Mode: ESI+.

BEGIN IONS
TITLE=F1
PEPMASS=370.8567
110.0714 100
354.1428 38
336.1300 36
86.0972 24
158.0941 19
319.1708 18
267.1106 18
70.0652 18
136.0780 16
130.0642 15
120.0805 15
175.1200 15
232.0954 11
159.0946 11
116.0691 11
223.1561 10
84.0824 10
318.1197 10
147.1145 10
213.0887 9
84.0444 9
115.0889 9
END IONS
Small ions: 120.0805 C8H10N+, 110.0714 C5H8N3+, 86.0972 C5H12N+, 84.0444 C4H6NO+, 70.0652 C4H8N+. RT 2.7 min.

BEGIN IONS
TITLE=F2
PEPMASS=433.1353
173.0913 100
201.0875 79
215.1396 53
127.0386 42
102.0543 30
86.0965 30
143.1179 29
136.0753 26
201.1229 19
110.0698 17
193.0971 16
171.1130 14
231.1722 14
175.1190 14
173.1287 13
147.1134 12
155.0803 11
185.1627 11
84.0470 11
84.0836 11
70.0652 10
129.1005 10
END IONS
Small ions: 147.1134 C6H15N2O2+, 86.0965 C5H12N+, 70.0652 C4H8N+. RT 2.7 min.

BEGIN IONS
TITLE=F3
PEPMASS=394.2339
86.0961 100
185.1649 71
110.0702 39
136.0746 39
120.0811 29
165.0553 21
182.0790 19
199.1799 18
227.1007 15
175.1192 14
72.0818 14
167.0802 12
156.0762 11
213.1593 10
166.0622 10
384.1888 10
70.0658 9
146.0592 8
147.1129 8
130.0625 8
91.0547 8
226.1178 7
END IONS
Ion C20H32N3O5+, likely [M+H]+ of C20H31N3O5; structure open. Likely class: Polypeptides. A better scan would help confirm this. Estimated probability 0.85. RT 2.7 min.
Fragment ions: m/z 70.0658 C4H8N+ | m/z 72.0818 C4H10N+ | m/z 86.0961 C5H12N+ | m/z 91.0547 C7H7+ | m/z 120.0811 C8H10N+ | m/z 130.0625 C4H8N3O2+ | m/z 147.1129 C6H15N2O2+ | m/z 165.0553 C9H9O3+ | m/z 166.0622 C7H8N3O2+ | m/z 185.1649 C10H21N2O+

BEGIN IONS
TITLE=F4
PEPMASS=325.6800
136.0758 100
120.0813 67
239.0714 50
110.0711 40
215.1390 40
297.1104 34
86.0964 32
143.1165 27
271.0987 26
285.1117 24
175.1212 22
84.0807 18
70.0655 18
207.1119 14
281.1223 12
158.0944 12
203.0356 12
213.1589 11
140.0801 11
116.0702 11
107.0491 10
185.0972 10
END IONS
Small ions: 120.0813 C8H10N+, 110.0711 C5H8N3+, 86.0964 C5H12N+, 84.0807 C5H10N+, 70.0655 C4H8N+. RT 2.7 min.

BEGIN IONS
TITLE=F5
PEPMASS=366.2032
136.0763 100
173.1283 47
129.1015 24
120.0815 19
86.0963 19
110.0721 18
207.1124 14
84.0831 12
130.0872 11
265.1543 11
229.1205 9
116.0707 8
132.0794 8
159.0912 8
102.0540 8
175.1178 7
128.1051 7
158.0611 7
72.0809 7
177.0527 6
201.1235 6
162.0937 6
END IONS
Ion C18H28N3O5+, likely [M+H]+ of C18H27N3O5; structure open. Estimated probability 0.73. RT 2.7 min.
Fragment ions: m/z 72.0809 C4H10N+ | m/z 86.0963 C5H12N+ | m/z 110.0721 C5H8N3+ | m/z 116.0707 C5H10NO2+ | m/z 120.0815 C8H10N+ | m/z 130.0872 C6H12NO2+ | m/z 136.0763 C8H10NO+ | m/z 158.0611 C10H8NO+ | m/z 173.1283 C8H17N2O2+ | m/z 201.1235 C9H17N2O3+

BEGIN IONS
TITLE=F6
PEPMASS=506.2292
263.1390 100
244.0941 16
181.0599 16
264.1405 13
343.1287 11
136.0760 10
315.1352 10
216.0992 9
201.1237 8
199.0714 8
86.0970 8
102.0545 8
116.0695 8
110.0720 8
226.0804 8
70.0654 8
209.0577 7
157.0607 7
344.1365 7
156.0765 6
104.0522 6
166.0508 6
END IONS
Small ions: 157.0607 C6H9N2O3+, 86.0970 C5H12N+, 70.0654 C4H8N+. RT 2.8 min.

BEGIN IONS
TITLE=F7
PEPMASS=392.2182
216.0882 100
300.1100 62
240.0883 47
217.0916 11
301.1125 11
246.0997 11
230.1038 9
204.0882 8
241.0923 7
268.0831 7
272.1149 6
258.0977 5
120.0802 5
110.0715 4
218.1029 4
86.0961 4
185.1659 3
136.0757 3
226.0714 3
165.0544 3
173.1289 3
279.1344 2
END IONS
Best ion formula, uncertain: C20H30N3O5+. A better scan would help confirm this. Estimated probability 0.53. RT 2.8 min.
Fragment ions: m/z 110.0715 C5H8N3+ | m/z 120.0802 C8H10N+ | m/z 204.0882 C8H14NO5+ | m/z 216.0882 C9H14NO5+ | m/z 218.1029 C9H16NO5+ | m/z 230.1038 C10H16NO5+ | m/z 240.0883 C11H14NO5+ | m/z 246.0997 C13H14N2O3+•

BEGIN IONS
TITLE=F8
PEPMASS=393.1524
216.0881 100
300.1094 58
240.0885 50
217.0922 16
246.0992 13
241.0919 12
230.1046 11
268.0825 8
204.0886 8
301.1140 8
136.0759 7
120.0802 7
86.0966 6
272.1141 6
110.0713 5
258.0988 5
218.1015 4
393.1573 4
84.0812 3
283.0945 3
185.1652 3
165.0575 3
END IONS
Tentatively COC(=O)NC(C(=O)OC)C(O)Cc1c(C)nc2n(C)c3nc[nH]c3c(=O)n12 (C16H20N6O6, [M+H]+). Estimated probability 0.64. RT 2.8 min.
Ranked candidates for C16H20N6O6 [M+H]+: COC(=O)NC(C(=O)OC)C(O)Cc1c(C)nc2n(C)c3nc[nH]c3c(=O)n12, p=0.64 | COC(=O)NC(CC(O)c1c(C)nc2n(C)c3nc[nH]c3c(=O)n12)C(=O)OC (in silico), p=0.03 | something else, p=0.33
Fragment ions: m/z 86.0966 C5H12N+ | m/z 110.0713 C5H8N3+ | m/z 136.0759 C8H10NO+ | m/z 204.0886 C9H10N5O+ | m/z 230.1046 C11H12N5O+ | m/z 268.0825 C12H14NO6+ | m/z 300.1094 C14H14N5O3+ (loss of C2H7NO3) | m/z 393.1573 precursor

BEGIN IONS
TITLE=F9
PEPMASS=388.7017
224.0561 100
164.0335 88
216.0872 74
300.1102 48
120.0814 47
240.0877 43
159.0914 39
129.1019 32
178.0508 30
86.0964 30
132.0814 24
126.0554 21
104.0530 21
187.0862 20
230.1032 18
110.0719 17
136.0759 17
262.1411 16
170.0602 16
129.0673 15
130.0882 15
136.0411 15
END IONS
Small ions: 132.0814 C9H10N+, 126.0554 C6H8NO2+, 120.0814 C8H10N+, 86.0964 C5H12N+. RT 2.8 min.

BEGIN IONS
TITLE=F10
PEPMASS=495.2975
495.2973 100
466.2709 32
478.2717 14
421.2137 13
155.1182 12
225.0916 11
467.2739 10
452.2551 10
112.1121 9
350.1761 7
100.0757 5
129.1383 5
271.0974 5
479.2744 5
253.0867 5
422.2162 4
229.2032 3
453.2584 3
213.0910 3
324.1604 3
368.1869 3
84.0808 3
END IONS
Ion C28H39N4O4+, likely [M+H]+ of C28H38N4O4; structure open. Estimated probability 0.76. RT 2.8 min.
Ranked candidates for C28H38N4O4 [M+H]+: O=C1CC2NCCCNCCCCN(CCCN1)C(=O)CCc1ccc(O)c(c1)Oc1ccc2cc1 (in silico), p=0.17 | something else, p=0.83
Fragment ions: m/z 84.0808 C5H10N+ | m/z 100.0757 C5H10NO+ | m/z 112.1121 C7H14N+ | m/z 129.1383 C7H17N2+ | m/z 155.1182 C8H15N2O+ | m/z 213.0910 C14H13O2+ | m/z 225.0916 C15H13O2+ | m/z 229.2032 C11H25N4O+ | m/z 253.0867 C16H13O3+ | m/z 271.0974 C16H15O4+ | m/z 324.1604 C20H22NO3+ | m/z 350.1761 C22H24NO3+ | m/z 368.1869 C22H26NO4+ | m/z 421.2137 C25H29N2O4+ (loss of C3H10N2) | m/z 452.2551 C26H34N3O4+ (loss of C2H5N) | m/z 466.2709 C27H36N3O4+ (loss of CH3N) | m/z 478.2717 C28H36N3O4+ (loss of NH3) | m/z 495.2973 precursor

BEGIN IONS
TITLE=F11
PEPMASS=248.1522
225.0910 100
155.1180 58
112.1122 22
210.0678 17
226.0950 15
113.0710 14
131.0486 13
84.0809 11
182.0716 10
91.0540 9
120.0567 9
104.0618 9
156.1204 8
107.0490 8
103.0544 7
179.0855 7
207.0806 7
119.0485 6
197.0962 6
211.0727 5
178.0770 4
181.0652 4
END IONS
Small ions: 113.0710 C5H9N2O+, 112.1122 C7H14N+, 84.0809 C5H10N+. RT 2.8 min.

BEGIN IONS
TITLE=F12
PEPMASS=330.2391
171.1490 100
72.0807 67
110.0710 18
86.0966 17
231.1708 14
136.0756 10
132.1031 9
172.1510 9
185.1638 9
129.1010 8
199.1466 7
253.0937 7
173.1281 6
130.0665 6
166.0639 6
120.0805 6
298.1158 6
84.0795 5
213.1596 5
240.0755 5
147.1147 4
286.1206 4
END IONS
Best ion formula, uncertain: C16H32N3O4+. A better scan would help confirm this. Estimated probability 0.70. RT 2.9 min.
Ranked candidates for C16H31N3O4 [M+H]+: Val-Val-Ile, CCC(C)C(NC(=O)C(NC(=O)C(N)C(C)C)C(C)C)C(=O)O, p=0.10 | Val-Val-Leu, CC(C)CC(NC(=O)C(NC(=O)C(N)C(C)C)C(C)C)C(=O)O, p=0.03 | something else, p=0.87
Fragment ions: m/z 72.0807 C4H10N+ | m/z 86.0966 C5H12N+ | m/z 110.0710 C5H8N3+ | m/z 120.0805 C8H10N+ | m/z 130.0665 C9H8N+ | m/z 132.1031 C6H14NO2+ | m/z 136.0756 C8H10NO+ | m/z 171.1490 C9H19N2O+ | m/z 173.1281 C8H17N2O2+ | m/z 213.1596 C11H21N2O2+ | m/z 231.1708 C11H23N2O3+ (loss of C5H9NO)

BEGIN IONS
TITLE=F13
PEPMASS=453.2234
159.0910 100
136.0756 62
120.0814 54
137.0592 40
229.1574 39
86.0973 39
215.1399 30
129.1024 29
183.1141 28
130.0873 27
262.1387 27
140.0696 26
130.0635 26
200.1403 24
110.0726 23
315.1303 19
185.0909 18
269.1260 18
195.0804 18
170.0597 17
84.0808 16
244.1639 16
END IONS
Small ions: 130.0873 C6H12NO2+, 120.0814 C8H10N+, 86.0973 C5H12N+, 84.0808 C5H10N+. RT 2.9 min.

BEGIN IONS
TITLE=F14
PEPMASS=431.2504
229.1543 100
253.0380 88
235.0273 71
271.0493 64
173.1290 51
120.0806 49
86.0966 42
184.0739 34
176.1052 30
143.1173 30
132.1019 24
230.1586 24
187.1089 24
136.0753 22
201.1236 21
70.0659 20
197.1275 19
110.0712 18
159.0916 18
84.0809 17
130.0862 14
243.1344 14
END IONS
Small ions: 159.0916 C10H11N2+, 120.0806 C8H10N+, 110.0712 C5H8N3+, 86.0966 C5H12N+, 84.0809 C5H10N+, 70.0659 C4H8N+. RT 2.9 min.

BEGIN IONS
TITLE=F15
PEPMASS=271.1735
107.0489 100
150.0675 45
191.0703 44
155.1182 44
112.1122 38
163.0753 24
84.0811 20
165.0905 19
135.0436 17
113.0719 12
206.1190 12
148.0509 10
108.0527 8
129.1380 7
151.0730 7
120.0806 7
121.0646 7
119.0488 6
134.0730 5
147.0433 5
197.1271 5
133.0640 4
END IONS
Small ions: 112.1122 C7H14N+, 84.0811 C5H10N+. RT 2.9 min.

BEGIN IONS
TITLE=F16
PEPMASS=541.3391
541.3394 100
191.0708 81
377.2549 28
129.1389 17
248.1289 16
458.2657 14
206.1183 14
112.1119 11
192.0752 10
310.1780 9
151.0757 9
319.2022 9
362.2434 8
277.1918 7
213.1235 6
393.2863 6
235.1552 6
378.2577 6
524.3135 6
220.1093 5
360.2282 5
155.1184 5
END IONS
Ion C30H45N4O5+, likely [M+H]+ of C30H44N4O5; structure open. Estimated probability 0.86. RT 2.9 min.
Fragment ions: m/z 112.1119 C7H14N+ | m/z 129.1389 C7H17N2+ | m/z 151.0757 C9H11O2+ | m/z 155.1184 C8H15N2O+ | m/z 191.0708 C11H11O3+ | m/z 206.1183 C12H16NO2+ | m/z 213.1235 C10H17N2O3+ | m/z 220.1093 C11H14N3O2+ | m/z 248.1289 C14H18NO3+ | m/z 277.1918 C16H25N2O2+ | m/z 310.1780 C15H24N3O4+ | m/z 319.2022 C18H27N2O3+ | m/z 360.2282 C20H30N3O3+ | m/z 362.2434 C20H32N3O3+ | m/z 377.2549 C20H33N4O3+ | m/z 393.2863 C21H37N4O3+ | m/z 458.2657 C25H36N3O5+ (loss of C5H9N) | m/z 524.3135 C30H42N3O5+ (loss of NH3) | m/z 541.3394 precursor

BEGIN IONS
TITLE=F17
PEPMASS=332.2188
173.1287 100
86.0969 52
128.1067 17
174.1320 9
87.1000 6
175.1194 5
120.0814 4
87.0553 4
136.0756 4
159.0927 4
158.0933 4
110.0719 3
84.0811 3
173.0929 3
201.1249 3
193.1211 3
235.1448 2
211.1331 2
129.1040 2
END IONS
Tentatively Ser-Ile-Leu, CCC(C)C(NC(=O)C(N)CO)C(=O)NC(CC(C)C)C(=O)O or a related isomer (C15H29N3O5, [M+H]+). Estimated probability 0.51. RT 2.9 min.
Ranked candidates for C15H29N3O5 [M+H]+: Ser-Ile-Ile, CCC(C)C(NC(=O)C(NC(=O)C(N)CO)C(C)CC)C(=O)O, p=0.16 | Ser-Ile-Leu, CCC(C)C(NC(=O)C(N)CO)C(=O)NC(CC(C)C)C(=O)O, p=0.10 | Ser-Leu-Leu, CC(C)CC(NC(=O)C(CC(C)C)NC(=O)C(N)CO)C(=O)O, p=0.04 | Ser-Leu-Ile, CCC(C)C(NC(=O)C(CC(C)C)NC(=O)C(N)CO)C(=O)O, p=0.04 | something else, p=0.66
Fragment ions: m/z 86.0969 C5H12N+ | m/z 120.0814 C8H10N+ | m/z 128.1067 C7H14NO+ | m/z 173.1287 C8H17N2O2+

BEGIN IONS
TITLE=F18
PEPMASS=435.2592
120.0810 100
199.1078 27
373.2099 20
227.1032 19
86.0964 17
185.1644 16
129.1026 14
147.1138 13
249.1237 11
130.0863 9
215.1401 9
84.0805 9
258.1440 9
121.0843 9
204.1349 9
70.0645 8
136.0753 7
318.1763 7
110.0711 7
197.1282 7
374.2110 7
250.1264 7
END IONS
Small ions: 147.1138 C6H15N2O2+, 129.1026 C6H13N2O+, 120.0810 C8H10N+, 110.0711 C5H8N3+, 86.0964 C5H12N+, 84.0805 C5H10N+. RT 2.9 min.

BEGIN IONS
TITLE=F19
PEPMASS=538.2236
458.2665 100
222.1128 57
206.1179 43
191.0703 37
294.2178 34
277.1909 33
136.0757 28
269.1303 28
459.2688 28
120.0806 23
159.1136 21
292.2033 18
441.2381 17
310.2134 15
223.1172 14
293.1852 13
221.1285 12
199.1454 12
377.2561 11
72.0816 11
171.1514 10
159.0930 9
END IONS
Ion C25H36N3O8S+, likely [M+H]+ of C25H35N3O8S; structure open. Estimated probability 0.80. RT 2.9 min.
Fragment ions: m/z 72.0816 C4H10N+ | m/z 120.0806 C8H10N+ | m/z 136.0757 C8H10NO+ | m/z 159.0930 C10H11N2+ | m/z 159.1136 C7H15N2O2+ | m/z 191.0703 C11H11O3+ | m/z 199.1454 C10H19N2O2+ | m/z 206.1179 C12H16NO2+ | m/z 221.1285 C12H17N2O2+ | m/z 222.1128 C12H16NO3+ | m/z 277.1909 C16H25N2O2+ | m/z 292.2033 C16H26N3O2+ | m/z 294.2178 C16H28N3O2+ | m/z 310.2134 C16H28N3O3+ | m/z 377.2561 C22H35NO4+• | m/z 458.2665 C25H36N3O5+ (loss of SO3)

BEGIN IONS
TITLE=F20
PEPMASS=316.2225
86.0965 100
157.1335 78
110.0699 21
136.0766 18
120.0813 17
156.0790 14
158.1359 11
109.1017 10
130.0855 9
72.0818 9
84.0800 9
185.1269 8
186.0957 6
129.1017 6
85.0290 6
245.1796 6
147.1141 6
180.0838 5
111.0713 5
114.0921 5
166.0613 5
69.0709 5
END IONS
Small ions: 114.0921 C6H12NO+, 109.1017 C8H13+, 86.0965 C5H12N+, 85.0290 C4H5O2+, 69.0709 C5H9+. RT 2.9 min.

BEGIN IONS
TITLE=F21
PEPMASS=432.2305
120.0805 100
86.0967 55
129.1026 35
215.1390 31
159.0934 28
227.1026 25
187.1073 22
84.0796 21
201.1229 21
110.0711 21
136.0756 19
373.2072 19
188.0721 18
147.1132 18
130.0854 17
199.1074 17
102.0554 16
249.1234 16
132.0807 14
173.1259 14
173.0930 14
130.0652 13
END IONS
Small ions: 173.0930 C7H13N2O3+, 147.1132 C6H15N2O2+, 132.0807 C9H10N+, 130.0652 C9H8N+, 129.1026 C6H13N2O+, 120.0805 C8H10N+, 110.0711 C5H8N3+, 102.0554 C4H8NO2+, 86.0967 C5H12N+. RT 3.0 min.

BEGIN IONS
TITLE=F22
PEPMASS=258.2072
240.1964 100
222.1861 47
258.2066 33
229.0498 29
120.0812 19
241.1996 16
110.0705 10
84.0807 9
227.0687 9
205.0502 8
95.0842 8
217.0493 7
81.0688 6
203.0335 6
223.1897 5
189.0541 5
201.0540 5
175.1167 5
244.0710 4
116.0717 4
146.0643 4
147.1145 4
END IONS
Ion C14H28NO3+, likely [M+H]+ of C14H27NO3; structure open. Estimated probability 0.77. RT 3.0 min.
Fragment ions: m/z 84.0807 C5H10N+ | m/z 116.0717 C5H10NO2+ | m/z 120.0812 C8H10N+ | m/z 222.1861 C14H24NO+ (loss of 2 H2O) | m/z 240.1964 C14H26NO2+ (loss of H2O) | m/z 258.2066 precursor

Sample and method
Sample origin: Mus musculus
Mass spectrometer: maXis
Study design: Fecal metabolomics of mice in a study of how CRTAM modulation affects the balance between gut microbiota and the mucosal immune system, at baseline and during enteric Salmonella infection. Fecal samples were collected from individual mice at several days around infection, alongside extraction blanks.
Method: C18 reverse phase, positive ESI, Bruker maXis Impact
Treatment: Salmonella infection
Extract: 50% methanol
Material: feces
Sex: male
Time: day 15
Health: unhealthy (Salmonella infected)
Project: SEED - Mouse Fecal Samples
MassIVE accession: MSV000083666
